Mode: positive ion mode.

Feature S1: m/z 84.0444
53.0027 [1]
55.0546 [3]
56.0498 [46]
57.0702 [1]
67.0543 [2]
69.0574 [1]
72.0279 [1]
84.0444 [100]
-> C4H6NO+; most likely C4H5NO as [M+H]+. No structure assigned. Estimated probability 0.80. Elutes at 41 s.
Fragment ions: 56.0498 C3H6N+ loss of CO | 84.0444 C4H6NO+ (precursor)

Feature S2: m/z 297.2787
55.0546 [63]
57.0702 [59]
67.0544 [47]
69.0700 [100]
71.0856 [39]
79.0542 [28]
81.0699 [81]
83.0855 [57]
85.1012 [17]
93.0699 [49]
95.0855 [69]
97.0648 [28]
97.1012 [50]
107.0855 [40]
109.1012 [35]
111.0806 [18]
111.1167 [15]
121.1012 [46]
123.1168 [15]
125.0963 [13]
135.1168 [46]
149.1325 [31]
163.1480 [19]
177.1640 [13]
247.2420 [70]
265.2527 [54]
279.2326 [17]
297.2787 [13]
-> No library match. Formula: undetermined. Neutral losses: CH4O to 265.2527. Fragments with one fitting formula: 125.0963 C8H13O+, 123.1168 C9H15+, 111.1167 C8H15+, 111.0806 C7H11O+, 109.1012 C8H13+, 97.1012 C7H13+, 97.0648 C6H9O+, 95.0855 C7H11+, 93.0699 C7H9+, 85.1012 C6H13+, 83.0855 C6H11+, 81.0699 C6H9+, 79.0542 C6H7+, 71.0856 C5H11+, 69.0700 C5H9+, 67.0544 C5H7+, 57.0702 C4H9+, 55.0546 C4H7+. Elutes at 42 s.

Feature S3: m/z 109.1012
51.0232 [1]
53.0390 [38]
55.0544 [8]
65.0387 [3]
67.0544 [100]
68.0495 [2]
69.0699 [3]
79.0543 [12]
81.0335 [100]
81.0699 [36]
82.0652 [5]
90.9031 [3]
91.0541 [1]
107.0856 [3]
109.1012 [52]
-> Composition C8H13+; not identified further. May be an in-source fragment. Estimated probability 1.00. Elutes at 42 s.
Fragment ions: 53.0390 C4H5+ loss of C4H8 | 55.0544 C4H7+ loss of C4H6 | 67.0544 C5H7+ loss of C3H6 | 79.0543 C6H7+ loss of C2H6 | 81.0699 C6H9+ loss of C2H4 | 109.1012 C8H13+ (precursor)

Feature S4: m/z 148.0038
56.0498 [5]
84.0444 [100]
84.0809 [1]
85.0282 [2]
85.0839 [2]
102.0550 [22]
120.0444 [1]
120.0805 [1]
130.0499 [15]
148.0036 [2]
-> Composition C2H7NNaO3S+; not identified further. This ion alone may not settle the call. Some main peaks are unassigned, so the spectrum may be mixed. Elutes at 43 s.

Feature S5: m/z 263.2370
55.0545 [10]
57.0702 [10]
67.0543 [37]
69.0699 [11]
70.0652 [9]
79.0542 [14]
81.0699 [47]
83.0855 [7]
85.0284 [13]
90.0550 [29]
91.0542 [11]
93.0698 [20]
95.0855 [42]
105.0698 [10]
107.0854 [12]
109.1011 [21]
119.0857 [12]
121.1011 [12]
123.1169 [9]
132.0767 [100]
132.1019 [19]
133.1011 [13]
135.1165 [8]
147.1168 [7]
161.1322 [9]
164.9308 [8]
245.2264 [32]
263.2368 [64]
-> Composition C18H31O+; not identified further. Estimated probability 1.00. Elutes at 44 s.
Fragment ions: 55.0545 C4H7+ | 57.0702 C4H9+ | 67.0543 C5H7+ | 69.0699 C5H9+ | 79.0542 C6H7+ | 81.0699 C6H9+ | 83.0855 C6H11+ | 91.0542 C7H7+ | 93.0698 C7H9+ | 95.0855 C7H11+ | 105.0698 C8H9+ | 107.0854 C8H11+ | 109.1011 C8H13+ | 119.0857 C9H11+ | 121.1011 C9H13+ | 123.1169 C9H15+ | 133.1011 C10H13+ | 135.1165 C10H15+ | 147.1168 C11H15+ | 161.1322 C12H17+ | 245.2264 C18H29+ loss of H2O | 263.2368 C18H31O+ (precursor)

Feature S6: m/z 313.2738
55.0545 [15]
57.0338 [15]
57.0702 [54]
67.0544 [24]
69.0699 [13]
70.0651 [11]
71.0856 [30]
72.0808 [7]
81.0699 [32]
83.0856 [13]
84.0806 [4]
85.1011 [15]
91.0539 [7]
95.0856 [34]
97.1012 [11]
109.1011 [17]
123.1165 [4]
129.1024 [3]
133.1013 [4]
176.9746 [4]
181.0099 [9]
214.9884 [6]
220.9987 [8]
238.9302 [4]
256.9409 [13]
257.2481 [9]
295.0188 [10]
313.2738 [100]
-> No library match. Formula: undetermined. Fragments with one fitting formula: 123.1165 C9H15+, 109.1011 C8H13+, 97.1012 C7H13+, 95.0856 C7H11+, 91.0539 C7H7+, 85.1011 C6H13+, 84.0806 C5H10N+, 83.0856 C6H11+, 81.0699 C6H9+, 72.0808 C4H10N+, 71.0856 C5H11+, 70.0651 C4H8N+, 69.0699 C5H9+, 67.0544 C5H7+, 57.0702 C4H9+, 57.0338 C3H5O+, 55.0545 C4H7+. Commonly read as 70.0651 (proline immonium), though other structures fit. Elutes at 45 s.

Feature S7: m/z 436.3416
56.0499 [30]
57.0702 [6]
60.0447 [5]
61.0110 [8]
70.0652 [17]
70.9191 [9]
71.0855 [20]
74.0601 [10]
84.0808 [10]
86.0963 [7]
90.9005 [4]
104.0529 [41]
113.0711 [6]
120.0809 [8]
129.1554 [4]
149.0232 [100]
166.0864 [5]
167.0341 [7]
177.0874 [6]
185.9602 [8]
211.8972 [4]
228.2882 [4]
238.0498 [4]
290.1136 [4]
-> Ion formula probably C26H46NO4+. Class: Benzene and substituted derivatives. Estimated probability 0.90. Elutes at 45 s.
Fragment ions: 57.0702 C4H9+ | 71.0855 C5H11+ | 149.0232 C8H5O3+ | 166.0864 C9H12NO2+ | 167.0341 C8H7O4+

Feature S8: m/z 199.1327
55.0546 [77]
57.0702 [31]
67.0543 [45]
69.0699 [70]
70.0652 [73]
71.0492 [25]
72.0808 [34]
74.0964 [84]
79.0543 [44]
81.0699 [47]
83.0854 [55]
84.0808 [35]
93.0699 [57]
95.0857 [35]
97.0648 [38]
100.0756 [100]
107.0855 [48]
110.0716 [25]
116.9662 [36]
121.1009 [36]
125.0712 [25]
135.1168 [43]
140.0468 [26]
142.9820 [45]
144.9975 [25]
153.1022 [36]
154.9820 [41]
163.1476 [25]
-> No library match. Formula: undetermined. Neutral losses: CH2O2 + H2O to 135.1168. Fragments with one fitting formula: 153.1022 C8H13N2O+, 135.1168 C10H15+, 125.0712 C6H9N2O+, 121.1009 C9H13+, 107.0855 C8H11+, 97.0648 C6H9O+, 95.0857 C7H11+, 93.0699 C7H9+, 83.0854 C6H11+, 81.0699 C6H9+, 79.0543 C6H7+, 74.0964 C4H12N+, 71.0492 C4H7O+, 69.0699 C5H9+, 67.0543 C5H7+, 57.0702 C4H9+, 55.0546 C4H7+. Elutes at 45 s.

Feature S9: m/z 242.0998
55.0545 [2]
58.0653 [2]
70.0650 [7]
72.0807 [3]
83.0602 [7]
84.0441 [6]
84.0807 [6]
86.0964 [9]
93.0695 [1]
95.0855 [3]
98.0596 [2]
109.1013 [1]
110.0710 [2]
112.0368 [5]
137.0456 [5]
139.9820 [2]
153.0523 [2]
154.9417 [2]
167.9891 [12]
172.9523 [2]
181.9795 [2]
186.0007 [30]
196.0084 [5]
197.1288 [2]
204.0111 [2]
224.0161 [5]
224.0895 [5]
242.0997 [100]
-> C9H17NNaO5+; most likely C9H17NO5 as [M+Na]+. No structure assigned. Elutes at 46 s.

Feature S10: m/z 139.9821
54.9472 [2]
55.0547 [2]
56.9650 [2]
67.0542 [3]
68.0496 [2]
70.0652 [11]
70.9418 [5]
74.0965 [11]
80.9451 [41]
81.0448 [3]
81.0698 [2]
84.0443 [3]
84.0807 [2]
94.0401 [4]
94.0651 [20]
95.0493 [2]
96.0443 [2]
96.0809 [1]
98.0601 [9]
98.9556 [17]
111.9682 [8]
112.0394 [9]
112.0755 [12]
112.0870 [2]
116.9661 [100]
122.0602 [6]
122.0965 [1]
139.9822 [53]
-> Likely inorganic or metal-containing ion. Estimated probability 0.80. Elutes at 48 s.

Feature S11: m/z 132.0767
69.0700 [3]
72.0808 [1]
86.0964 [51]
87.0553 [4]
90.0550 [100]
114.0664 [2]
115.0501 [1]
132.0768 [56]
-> Likely Creatine, CN(CC(=O)O)C(=N)N (C4H9N3O2, [M+H]+). Class: Carboxylic acids and derivatives. Estimated probability 0.88. Elutes at 48 s.
Candidates for C4H9N3O2 [M+H]+, with the chance of each: Creatine, CN(CC(=O)O)C(=N)N, p=0.88 | not listed, p=0.12
Fragment ions: 87.0553 C3H7N2O+ loss of CH3NO | 90.0550 C3H8NO2+ loss of CH2N2 | 132.0768 C4H10N3O2+ (precursor)

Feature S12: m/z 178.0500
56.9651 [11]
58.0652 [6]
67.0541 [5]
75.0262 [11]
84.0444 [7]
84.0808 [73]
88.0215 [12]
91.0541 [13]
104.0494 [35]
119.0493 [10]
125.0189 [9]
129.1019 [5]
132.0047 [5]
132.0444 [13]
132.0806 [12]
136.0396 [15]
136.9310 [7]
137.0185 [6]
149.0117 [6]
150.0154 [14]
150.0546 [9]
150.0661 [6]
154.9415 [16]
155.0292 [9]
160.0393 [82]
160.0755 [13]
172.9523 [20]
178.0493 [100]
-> Composition C9H8NO3+; not identified further. Elutes at 49 s.

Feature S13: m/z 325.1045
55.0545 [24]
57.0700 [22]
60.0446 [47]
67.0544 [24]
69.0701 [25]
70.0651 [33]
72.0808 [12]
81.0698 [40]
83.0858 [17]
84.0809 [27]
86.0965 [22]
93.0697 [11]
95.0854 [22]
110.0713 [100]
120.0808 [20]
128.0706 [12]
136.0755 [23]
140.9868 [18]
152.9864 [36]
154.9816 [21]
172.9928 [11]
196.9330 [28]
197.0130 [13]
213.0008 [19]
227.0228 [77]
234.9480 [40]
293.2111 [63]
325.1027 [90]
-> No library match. Formula: undetermined. Fragments with one fitting formula: 136.0755 C8H10NO+, 128.0706 C6H10NO2+, 120.0808 C8H10N+, 110.0713 C5H8N3+, 95.0854 C7H11+, 93.0697 C7H9+, 86.0965 C5H12N+, 84.0809 C5H10N+, 83.0858 C6H11+, 81.0698 C6H9+, 72.0808 C4H10N+, 70.0651 C4H8N+, 69.0701 C5H9+, 67.0544 C5H7+, 60.0446 C2H6NO+, 57.0700 C4H9+, 55.0545 C4H7+. Commonly read as 136.0755 (tyrosine immonium), 120.0808 (phenylalanine immonium), 110.0713 (histidine immonium), though other structures fit. Elutes at 51 s.

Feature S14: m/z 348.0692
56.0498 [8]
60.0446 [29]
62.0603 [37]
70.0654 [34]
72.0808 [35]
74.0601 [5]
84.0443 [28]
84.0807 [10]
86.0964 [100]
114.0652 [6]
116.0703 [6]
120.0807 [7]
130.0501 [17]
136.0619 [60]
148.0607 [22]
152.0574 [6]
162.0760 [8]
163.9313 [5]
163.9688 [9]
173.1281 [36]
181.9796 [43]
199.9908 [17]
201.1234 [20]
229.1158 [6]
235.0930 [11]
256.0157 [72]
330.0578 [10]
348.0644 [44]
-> Tentatively adenosine 5'-monophosphate, Nc1ncnc2c1ncn2C1OC(COP(=O)(O)O)C(O)C1O (C10H14N5O7P, [M+H]+). This scan alone may not settle the call. Estimated probability 0.65. Elutes at 52 s.
Candidates for C10H14N5O7P [M+H]+, with the chance of each: adenosine 5'-monophosphate, Nc1ncnc2c1ncn2C1OC(COP(=O)(O)O)C(O)C1O, p=0.65 | 2'-Adenylic acid, Nc1ncnc2c1ncn2C1OC(CO)C(O)C1OP(=O)(O)O, p=0.03 | not listed, p=0.32
Fragment ions: 56.0498 C3H6N+ | 60.0446 C2H6NO+ | 62.0603 C2H8NO+ | 70.0654 C4H8N+ | 72.0808 C4H10N+ | 74.0601 C3H8NO+ | 84.0443 C4H6NO+ | 84.0807 C5H10N+ | 86.0964 C5H12N+ | 114.0652 C4H8N3O+ | 116.0703 C5H10NO2+ | 120.0807 C8H10N+ | 130.0501 C5H8NO3+ | 136.0619 C5H6N5+ | 148.0607 C5H10NO4+ | 162.0760 C6H12NO4+

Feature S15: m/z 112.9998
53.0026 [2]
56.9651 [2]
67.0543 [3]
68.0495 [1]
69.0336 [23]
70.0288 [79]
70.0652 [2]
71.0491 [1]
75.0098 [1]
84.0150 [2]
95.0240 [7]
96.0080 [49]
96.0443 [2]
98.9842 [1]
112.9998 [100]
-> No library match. Formula: undetermined. Elutes at 53 s.

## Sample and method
Sample origin: Mus musculus
Instrument: Q Exactive
Sample: time: 89 days post infection; method: reverse phase C8, positive ESI, Q Exactive Plus, ddMS2; health: healthy; treatment: uninfected control; setting: 2.5 cm from anus; material: large intestine tissue
Dataset: Mice GIMap Large-Intestine Positive
Repository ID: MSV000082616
